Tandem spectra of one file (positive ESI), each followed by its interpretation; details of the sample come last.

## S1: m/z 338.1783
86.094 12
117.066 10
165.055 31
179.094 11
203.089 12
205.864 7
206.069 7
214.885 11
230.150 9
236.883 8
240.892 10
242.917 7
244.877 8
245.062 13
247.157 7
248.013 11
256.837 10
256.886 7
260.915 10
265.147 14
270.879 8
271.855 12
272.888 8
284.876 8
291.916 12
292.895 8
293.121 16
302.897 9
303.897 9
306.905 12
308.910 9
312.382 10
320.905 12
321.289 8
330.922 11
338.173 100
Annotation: Mass differences fit C2H7N to 293.121. Tentative composition C21H24NO3+. A better scan would help confirm this. It comes off at 214 s.

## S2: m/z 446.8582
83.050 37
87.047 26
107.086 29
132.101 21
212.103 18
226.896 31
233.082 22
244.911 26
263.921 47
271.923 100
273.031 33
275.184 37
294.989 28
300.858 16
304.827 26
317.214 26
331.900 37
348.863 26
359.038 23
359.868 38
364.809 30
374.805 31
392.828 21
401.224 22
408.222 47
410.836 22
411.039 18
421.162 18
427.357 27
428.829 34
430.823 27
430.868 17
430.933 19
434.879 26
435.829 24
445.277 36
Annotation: Mass differences fit 2 H2O to 410.836, 3 H2O to 392.828. Formula: undetermined. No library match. It comes off at 253 s.

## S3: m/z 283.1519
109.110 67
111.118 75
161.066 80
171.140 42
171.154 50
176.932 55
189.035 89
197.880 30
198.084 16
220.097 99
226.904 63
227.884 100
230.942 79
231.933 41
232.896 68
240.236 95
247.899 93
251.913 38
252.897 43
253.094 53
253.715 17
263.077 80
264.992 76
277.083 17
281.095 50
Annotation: By mass alone: 171.140 C10H19O2+, 111.118 C8H15+. Formula: undetermined. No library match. It comes off at 283 s.

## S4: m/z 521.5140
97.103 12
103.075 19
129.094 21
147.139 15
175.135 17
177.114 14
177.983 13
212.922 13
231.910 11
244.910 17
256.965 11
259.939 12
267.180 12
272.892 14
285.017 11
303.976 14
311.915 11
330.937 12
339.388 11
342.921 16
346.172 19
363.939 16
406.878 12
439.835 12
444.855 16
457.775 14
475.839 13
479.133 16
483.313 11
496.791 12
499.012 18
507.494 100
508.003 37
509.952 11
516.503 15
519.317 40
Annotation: By mass alone: 147.139 C8H19O2+, 97.103 C7H13+. Formula: undetermined. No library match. It comes off at 304 s.

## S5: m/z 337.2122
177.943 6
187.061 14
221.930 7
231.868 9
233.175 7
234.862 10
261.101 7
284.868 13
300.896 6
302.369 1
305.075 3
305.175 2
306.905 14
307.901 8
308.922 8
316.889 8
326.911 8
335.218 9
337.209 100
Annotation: Composition C16H30N2NaO4+; not identified further. Another ion of the same compound would help confirm this. It comes off at 307 s.

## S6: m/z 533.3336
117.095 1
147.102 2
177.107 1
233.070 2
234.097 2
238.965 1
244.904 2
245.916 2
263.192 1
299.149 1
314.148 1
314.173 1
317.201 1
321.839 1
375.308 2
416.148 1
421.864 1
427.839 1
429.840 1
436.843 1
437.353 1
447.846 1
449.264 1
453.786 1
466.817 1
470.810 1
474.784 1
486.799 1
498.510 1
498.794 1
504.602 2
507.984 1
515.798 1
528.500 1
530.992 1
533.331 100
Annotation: Tentative composition C25H50NaO10+. Another ion of the same compound would help confirm this. It comes off at 318 s.

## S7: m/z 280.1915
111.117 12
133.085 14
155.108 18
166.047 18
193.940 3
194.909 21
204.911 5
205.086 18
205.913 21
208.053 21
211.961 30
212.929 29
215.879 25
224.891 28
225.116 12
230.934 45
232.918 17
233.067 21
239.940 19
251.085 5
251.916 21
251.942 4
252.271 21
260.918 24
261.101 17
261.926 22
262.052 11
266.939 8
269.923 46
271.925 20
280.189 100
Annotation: Composition C14H27NNaO3+; not identified further. Another ion of the same compound would help confirm this. Some main peaks are unassigned, so the spectrum may be mixed. It comes off at 328 s.

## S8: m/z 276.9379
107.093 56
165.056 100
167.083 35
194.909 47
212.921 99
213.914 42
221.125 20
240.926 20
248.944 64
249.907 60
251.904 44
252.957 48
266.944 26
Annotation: Mass differences fit CO to 248.944, CH2O2 + H2O to 212.921. Formula: undetermined. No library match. It comes off at 335 s.

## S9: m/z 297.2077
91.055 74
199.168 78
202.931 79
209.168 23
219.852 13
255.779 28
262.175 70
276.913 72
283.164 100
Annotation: Tentative composition C15H30NaO4+. Another ion of the same compound would help confirm this. It comes off at 348 s.

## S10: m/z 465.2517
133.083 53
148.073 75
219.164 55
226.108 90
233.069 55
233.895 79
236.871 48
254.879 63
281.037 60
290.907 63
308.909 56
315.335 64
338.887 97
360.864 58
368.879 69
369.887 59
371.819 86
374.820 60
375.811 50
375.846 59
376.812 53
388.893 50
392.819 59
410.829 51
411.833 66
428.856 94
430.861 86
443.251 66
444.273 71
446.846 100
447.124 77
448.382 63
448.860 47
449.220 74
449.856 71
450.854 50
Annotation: Tentative composition C20H42NaO8S+. Another ion of the same compound would help confirm this. It comes off at 358 s.

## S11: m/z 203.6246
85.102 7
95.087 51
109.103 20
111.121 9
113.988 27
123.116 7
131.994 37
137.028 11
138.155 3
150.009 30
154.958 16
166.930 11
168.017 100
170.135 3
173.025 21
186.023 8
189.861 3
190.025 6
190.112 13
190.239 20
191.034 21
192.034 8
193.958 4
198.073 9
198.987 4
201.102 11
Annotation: Formula: undetermined. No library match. It comes off at 368 s.

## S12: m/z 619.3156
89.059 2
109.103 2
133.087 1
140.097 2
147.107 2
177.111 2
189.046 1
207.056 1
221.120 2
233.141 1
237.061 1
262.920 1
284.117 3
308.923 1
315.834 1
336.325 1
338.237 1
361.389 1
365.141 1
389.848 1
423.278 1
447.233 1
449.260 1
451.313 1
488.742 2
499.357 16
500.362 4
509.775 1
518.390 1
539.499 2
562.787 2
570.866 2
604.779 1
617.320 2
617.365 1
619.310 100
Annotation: By mass alone: 109.103 C8H13+, 89.059 C4H9O2+. Formula: undetermined. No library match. It comes off at 381 s.

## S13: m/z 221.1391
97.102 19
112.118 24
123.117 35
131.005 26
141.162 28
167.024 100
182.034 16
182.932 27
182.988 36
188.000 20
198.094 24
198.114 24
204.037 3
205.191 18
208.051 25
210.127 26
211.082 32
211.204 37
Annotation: By mass alone: 141.162 C10H21+, 97.102 C7H13+. Formula: undetermined. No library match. It comes off at 386 s.

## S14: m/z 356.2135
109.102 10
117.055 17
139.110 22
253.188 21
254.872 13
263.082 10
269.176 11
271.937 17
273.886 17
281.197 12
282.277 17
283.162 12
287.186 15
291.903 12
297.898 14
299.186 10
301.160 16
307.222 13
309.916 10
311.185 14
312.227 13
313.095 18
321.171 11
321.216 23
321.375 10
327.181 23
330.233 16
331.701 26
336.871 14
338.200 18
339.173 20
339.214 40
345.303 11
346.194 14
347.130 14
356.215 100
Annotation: Mass differences fit H2O to 338.200, CO2 to 312.227. By mass alone: 117.055 C5H9O3+. Formula: undetermined. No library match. It comes off at 388 s.

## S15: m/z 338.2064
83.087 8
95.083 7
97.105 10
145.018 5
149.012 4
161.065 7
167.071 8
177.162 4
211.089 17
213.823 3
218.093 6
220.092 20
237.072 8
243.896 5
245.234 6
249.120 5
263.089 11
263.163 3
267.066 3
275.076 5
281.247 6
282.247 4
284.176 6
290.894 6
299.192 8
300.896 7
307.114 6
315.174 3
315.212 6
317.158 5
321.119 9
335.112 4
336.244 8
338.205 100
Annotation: Mass differences fit 3 H2O to 284.176. By mass alone: 83.087 C6H11+. Formula: undetermined. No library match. It comes off at 411 s.

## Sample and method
Source: Homo sapiens
Instrument: maXis
Preparation in this study: Skin swabbed with moist swab (50% ethanol), extracted in ethanol-water 1:1, internal standards sulfadimethoxine and sulfachloropyridazine; reverse phase C18, ESI positive, maXis QTOF.
Run details: material: facial skin swab; clinical group: healthy; method: C18 reverse phase, ESI positive, maXis; extract: ethanol-water 1:1
Dataset: Shiseido skin samples
Keywords: skin, beauty products
MassIVE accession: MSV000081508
